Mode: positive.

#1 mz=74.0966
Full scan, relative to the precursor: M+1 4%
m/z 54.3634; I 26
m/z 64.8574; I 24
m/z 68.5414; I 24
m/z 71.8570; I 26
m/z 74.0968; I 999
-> The ion is C4H12N+. This scan alone may not settle the call. It comes off at 1333 s. CE 35.

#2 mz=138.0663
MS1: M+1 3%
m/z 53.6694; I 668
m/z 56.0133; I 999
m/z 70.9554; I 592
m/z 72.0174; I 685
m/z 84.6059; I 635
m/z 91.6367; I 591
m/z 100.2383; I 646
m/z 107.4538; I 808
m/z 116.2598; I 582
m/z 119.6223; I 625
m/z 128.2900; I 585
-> The ion is C6H8N3O+. Much of the strong signal is not assigned to this ion. It comes off at 1334 s. CE 35.

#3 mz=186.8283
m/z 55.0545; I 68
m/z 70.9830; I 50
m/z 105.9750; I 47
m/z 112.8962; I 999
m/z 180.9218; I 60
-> Likely inorganic or metal-containing ion. It comes off at 1336 s. CE 35.

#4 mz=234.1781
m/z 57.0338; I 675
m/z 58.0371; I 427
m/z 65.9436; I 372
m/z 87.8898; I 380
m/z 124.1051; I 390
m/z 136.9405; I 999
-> The ion is C12H25O4+. What was isolated is the M+1 isotope of that ion. The spectrum may be mixed. It comes off at 1337 s. CE 35.

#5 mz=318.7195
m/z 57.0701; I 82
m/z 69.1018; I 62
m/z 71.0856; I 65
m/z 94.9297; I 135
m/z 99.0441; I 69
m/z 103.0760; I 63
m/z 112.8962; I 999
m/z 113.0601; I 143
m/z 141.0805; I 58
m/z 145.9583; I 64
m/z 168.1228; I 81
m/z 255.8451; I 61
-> Likely inorganic or metal-containing ion. The spectrum may be mixed. It comes off at 1337 s. CE 35.

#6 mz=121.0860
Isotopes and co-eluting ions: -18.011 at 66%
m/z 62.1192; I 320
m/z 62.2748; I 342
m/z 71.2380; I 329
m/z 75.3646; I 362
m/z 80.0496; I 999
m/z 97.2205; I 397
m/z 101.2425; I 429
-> Ion formula probably C5H13O3+. This scan alone may not settle the call. Much of the strong signal is not assigned to this ion. It comes off at 1337 s. CE 35.

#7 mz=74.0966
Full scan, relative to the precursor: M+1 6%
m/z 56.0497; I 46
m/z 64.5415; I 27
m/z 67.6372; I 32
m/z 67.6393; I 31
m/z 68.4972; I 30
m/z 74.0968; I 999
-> Ion formula probably C4H12N+. This scan alone may not settle the call. It comes off at 1338 s. CE 35.

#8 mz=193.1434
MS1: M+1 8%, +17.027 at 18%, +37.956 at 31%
m/z 53.1640; I 43
m/z 55.4855; I 42
m/z 56.4149; I 40
m/z 59.0495; I 999; ion C3H7O+ loss of C6H14O3
m/z 68.3624; I 36
m/z 106.8608; I 47
m/z 121.5635; I 43
m/z 127.0607; I 42
m/z 135.3244; I 42
-> C9H21O4+; most likely C9H20O4 as [M+H]+. No structure assigned. It comes off at 1338 s. CE 35.

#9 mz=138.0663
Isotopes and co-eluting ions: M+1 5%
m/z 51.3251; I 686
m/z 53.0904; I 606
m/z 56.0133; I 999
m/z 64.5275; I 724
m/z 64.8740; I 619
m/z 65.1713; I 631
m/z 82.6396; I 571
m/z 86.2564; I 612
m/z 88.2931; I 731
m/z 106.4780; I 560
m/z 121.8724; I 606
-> The ion is C6H8N3O+. This scan alone may not settle the call. Much of the strong signal is not assigned to this ion. It comes off at 1339 s. CE 35.

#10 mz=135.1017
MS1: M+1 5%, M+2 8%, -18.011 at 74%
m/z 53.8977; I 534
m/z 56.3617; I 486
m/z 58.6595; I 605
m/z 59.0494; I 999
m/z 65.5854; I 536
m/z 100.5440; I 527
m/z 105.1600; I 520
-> The ion is C6H15O3+. This scan alone may not settle the call. Much of the strong signal is not assigned to this ion. It comes off at 1340 s. CE 35.

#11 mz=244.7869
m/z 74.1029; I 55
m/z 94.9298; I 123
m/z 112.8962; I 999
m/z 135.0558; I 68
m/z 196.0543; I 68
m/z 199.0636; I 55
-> Likely inorganic or metal-containing ion. This scan alone may not settle the call. It comes off at 1340 s. CE 35.

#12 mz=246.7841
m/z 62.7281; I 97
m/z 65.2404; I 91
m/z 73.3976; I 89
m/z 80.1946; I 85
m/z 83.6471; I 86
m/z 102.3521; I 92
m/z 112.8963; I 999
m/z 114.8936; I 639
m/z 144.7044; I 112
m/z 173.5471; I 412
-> Likely inorganic or metal-containing ion. This scan alone may not settle the call. It comes off at 1340 s. CE 35.

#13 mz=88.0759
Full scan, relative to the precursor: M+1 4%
m/z 60.0448; I 999; ion C2H6NO+ loss of C2H4
m/z 69.9617; I 127
m/z 70.0656; I 174; ion C4H8N+ loss of H2O
m/z 78.9953; I 134
m/z 88.0761; I 641; ion precursor
-> C4H10NO+; most likely C4H9NO as [M+H]+. No structure assigned. It comes off at 1340 s. CE 35.
Ranked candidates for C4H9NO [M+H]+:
- N-ethylacetamide, CCNC(C)=O: 0.30
- Butyramide, CCCC(N)=O: 0.11
- something else: 0.59

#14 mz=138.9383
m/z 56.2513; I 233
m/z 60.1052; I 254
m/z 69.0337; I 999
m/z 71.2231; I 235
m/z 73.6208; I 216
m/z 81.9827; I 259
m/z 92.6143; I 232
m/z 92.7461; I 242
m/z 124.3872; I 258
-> Ion formula probably C4HClNaS+. This scan alone may not settle the call. Much of the strong signal is not assigned to this ion. It comes off at 1342 s. CE 35.

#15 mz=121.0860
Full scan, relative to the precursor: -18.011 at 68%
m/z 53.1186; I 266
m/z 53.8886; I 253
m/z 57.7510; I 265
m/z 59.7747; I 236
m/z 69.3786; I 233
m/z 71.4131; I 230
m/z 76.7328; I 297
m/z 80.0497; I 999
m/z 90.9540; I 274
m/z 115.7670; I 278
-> Ion formula probably C5H13O3+. This scan alone may not settle the call. Much of the strong signal is not assigned to this ion. It comes off at 1342 s. CE 35.

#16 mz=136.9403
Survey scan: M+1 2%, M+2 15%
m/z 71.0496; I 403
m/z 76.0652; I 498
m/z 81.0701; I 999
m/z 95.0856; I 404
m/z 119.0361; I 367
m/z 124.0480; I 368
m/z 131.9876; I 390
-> Likely inorganic or metal-containing ion. This scan alone may not settle the call. It comes off at 1343 s. CE 35.

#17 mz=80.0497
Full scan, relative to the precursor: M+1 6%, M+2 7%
m/z 53.0389; I 93; ion C4H5+ loss of HCN
m/z 58.9126; I 8
m/z 80.0499; I 999; ion precursor
-> The ion is C5H6N+. This scan alone may not settle the call. It comes off at 1343 s. CE 35.

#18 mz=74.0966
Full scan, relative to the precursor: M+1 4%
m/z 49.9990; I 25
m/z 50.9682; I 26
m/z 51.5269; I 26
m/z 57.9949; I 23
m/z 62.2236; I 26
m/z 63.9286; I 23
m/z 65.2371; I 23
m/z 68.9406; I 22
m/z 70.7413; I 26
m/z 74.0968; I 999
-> Ion formula probably C4H12N+. It comes off at 1343 s. CE 35.

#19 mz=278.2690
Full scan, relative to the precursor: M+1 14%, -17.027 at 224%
m/z 51.0481; I 29
m/z 57.0702; I 343; ion C4H9+
m/z 59.0495; I 999; ion C3H7O+
m/z 70.8818; I 35
m/z 71.0859; I 330; ion C5H11+
m/z 81.9998; I 37
m/z 85.1015; I 249; ion C6H13+ loss of C9H23NO3
m/z 96.9774; I 32
m/z 103.0758; I 708; ion C5H11O2+ loss of C10H25NO
m/z 120.1308; I 42
m/z 121.0862; I 104; ion C5H13O3+ loss of C10H23N
m/z 136.9407; I 35
m/z 149.0236; I 70
m/z 176.1456; I 37
m/z 219.0567; I 67
-> [M+NH4]+ of C15H32O3; a weak lead is 1-[2-(2-methoxyethoxy)ethoxy]decane, CCCCCCCCCCOCCOCCOC or something close to it. It comes off at 1344 s. CE 35.
Ranked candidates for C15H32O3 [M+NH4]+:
- 1-[2-(2-methoxyethoxy)ethoxy]decane, CCCCCCCCCCOCCOCCOC: 0.52
- 2-(1-decoxypropan-2-yloxy)ethanol, CCCCCCCCCCOCC(C)OCCO: 0.04
- something else: 0.44

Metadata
Species: Vibrio cholerae
Acquired on: Thermo Fusion Orbitrap
Study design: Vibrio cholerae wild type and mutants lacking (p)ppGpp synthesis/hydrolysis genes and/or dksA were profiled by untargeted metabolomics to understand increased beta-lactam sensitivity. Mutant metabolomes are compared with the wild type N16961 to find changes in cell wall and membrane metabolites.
Material: bacterial cells
Strain: N16961 background
Method: hilic pos
Project: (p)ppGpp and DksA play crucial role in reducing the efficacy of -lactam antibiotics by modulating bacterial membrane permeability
